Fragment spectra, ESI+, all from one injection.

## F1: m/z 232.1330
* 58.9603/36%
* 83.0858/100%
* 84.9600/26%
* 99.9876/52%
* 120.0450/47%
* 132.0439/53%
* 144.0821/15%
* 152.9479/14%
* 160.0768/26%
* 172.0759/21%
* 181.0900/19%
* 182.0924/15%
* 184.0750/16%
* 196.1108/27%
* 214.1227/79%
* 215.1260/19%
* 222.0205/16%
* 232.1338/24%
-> Ion C14H18NO2+, likely [M+H]+ of C14H17NO2; structure open. Confidence 0.83. Retention 964 s.
Annotated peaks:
232.1338: C14H18NO2+ precursor
214.1227: C14H16NO+
172.0759: C11H10NO+
160.0768: C10H10NO+
132.0439: C8H6NO+
120.0450: C7H6NO+
83.0858: C6H11+

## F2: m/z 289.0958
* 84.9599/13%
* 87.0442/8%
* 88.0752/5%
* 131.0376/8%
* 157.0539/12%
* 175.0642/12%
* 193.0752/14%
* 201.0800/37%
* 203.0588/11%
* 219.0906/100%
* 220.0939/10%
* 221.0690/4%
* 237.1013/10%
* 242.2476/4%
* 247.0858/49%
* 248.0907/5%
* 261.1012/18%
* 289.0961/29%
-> Probably not a sample metabolite as such: calcium adduct ion, CaC11H21O6+. Confidence 0.55. Retention 959 s.

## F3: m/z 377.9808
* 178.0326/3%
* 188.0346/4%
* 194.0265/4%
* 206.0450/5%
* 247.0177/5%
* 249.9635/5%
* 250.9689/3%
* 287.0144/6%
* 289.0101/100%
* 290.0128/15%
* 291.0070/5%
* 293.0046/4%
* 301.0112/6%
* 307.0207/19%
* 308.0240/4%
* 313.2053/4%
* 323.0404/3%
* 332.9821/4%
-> Probably not a sample metabolite as such: iron adduct ion, FeC12H15O8Cl+. Confidence 0.82. Retention 940 s.

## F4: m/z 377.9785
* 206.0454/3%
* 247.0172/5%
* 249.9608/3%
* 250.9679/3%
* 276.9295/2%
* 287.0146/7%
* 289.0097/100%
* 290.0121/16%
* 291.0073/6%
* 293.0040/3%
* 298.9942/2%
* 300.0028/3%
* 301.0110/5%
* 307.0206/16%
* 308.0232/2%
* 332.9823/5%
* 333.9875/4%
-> Probably not a sample metabolite as such: iron adduct ion, FeC12H15O8Cl+. Confidence 0.82. Retention 944 s.

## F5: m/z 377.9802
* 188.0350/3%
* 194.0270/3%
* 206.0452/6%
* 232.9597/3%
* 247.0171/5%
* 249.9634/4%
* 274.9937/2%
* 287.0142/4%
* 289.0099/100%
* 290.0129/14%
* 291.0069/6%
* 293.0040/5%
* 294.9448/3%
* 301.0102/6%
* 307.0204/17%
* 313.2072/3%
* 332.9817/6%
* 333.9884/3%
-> Probably not a sample metabolite as such: iron adduct ion, FeC12H15O8Cl+. Confidence 0.82. Retention 941 s.

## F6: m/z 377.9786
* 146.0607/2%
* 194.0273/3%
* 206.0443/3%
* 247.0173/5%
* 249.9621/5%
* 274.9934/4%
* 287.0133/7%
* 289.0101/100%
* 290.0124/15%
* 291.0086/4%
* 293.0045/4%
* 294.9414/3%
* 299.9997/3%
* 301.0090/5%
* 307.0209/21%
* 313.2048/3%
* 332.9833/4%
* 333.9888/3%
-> Probably not a sample metabolite as such: iron adduct ion, FeC12H15O8Cl+. Confidence 0.82. Retention 943 s.

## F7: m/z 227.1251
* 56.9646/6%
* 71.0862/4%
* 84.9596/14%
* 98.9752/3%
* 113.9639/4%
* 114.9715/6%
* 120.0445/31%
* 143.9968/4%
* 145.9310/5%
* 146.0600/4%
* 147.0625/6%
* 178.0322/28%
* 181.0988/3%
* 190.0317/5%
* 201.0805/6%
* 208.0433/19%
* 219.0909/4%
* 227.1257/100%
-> Ion formula probably C10H20NaO4+. This scan alone may not settle the call. Retention 953 s.

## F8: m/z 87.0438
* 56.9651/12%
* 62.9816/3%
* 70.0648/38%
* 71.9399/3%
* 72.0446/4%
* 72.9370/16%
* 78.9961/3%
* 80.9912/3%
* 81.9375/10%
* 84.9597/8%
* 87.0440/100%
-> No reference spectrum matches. No confident formula. Retention 954 s.

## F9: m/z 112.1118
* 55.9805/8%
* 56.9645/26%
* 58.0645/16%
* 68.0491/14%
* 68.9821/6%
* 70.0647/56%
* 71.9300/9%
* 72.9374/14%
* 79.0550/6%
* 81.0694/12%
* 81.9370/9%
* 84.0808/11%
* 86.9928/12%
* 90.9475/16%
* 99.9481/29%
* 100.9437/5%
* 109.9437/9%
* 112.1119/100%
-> Ion C7H14N+, likely [M+H]+ of C7H13N; structure open. Retention 963 s.

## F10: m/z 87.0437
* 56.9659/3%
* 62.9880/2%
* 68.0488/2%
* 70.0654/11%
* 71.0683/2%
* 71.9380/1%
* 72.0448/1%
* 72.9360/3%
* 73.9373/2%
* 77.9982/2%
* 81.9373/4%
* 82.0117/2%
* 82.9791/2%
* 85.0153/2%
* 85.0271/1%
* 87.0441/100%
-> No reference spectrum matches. No confident formula. Retention 955 s.

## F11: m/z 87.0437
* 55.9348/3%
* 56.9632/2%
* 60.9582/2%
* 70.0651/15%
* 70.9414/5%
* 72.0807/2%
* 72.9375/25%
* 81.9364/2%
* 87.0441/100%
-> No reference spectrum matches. No confident formula. Retention 958 s.

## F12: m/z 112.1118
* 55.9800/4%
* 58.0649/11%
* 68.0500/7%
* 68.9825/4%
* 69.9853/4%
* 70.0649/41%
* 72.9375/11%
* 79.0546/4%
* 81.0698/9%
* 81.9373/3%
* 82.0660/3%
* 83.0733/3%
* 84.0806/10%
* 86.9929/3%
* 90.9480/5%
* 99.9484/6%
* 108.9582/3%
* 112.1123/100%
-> Ion C7H14N+, likely [M+H]+ of C7H13N; structure open. Confidence 0.84. Retention 965 s.
Annotated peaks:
112.1123: C7H14N+ precursor
84.0806: C5H10N+
82.0660: C5H8N+
81.0698: C6H9+
70.0649: C4H8N+
68.0500: C4H6N+
58.0649: C3H8N+

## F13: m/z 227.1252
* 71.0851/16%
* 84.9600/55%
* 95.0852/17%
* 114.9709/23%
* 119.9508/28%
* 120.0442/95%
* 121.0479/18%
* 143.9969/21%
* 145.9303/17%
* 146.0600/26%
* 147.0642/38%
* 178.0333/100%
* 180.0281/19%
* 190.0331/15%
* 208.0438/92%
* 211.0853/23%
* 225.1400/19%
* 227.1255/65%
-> Ion formula probably C10H20NaO4+. This scan alone may not settle the call. Much of the strong signal is not assigned to this ion. Retention 950 s.

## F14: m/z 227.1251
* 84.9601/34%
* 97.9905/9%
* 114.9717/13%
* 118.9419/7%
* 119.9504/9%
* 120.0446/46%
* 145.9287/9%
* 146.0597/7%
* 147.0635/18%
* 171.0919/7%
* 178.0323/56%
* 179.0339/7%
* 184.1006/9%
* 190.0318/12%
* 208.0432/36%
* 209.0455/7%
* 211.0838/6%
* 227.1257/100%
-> Ion formula probably C10H20NaO4+. This scan alone may not settle the call. Much of the strong signal is not assigned to this ion. Retention 952 s.

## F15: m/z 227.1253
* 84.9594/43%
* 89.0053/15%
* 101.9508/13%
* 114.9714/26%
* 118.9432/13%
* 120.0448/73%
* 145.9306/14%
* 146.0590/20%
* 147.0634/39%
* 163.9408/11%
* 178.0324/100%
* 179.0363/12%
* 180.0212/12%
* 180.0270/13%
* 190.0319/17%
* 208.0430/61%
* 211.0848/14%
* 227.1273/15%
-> Ion formula probably C10H20NaO4+. This scan alone may not settle the call. Much of the strong signal is not assigned to this ion. Retention 949 s.

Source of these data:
Source: Pseudomonas protegens
Instrument: maXis
Preparation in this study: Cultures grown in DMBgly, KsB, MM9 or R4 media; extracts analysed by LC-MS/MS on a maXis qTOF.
Medium: DMBgly
Strain: Pf5
Project: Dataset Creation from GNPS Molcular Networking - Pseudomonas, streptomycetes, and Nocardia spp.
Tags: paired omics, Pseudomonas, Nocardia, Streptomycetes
